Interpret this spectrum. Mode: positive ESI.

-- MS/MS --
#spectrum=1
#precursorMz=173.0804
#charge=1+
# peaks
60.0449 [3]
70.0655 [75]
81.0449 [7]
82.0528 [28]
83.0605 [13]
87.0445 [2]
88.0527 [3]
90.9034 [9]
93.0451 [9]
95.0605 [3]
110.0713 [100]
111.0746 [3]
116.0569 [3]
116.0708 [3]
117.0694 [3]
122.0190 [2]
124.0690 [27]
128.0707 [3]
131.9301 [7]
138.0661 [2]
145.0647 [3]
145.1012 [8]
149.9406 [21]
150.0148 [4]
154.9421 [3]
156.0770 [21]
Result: Small ions: 156.0770 C6H10N3O2+, 110.0713 C5H8N3+, 93.0451 C5H5N2+, 83.0605 C4H7N2+, 81.0449 C4H5N2+, 70.0655 C4H8N+. Possible markers: 110.0713 (histidine immonium), 70.0655 (proline immonium). Retention 45 s.

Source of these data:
Source: Homo sapiens
MS platform: Q Exactive
Preparation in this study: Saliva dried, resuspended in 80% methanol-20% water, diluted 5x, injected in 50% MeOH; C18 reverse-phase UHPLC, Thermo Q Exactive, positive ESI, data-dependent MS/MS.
Sample metadata: material: saliva; time: 19:00 h; extract: 80% methanol
Project: SEED - Saliva Dataset
Accession: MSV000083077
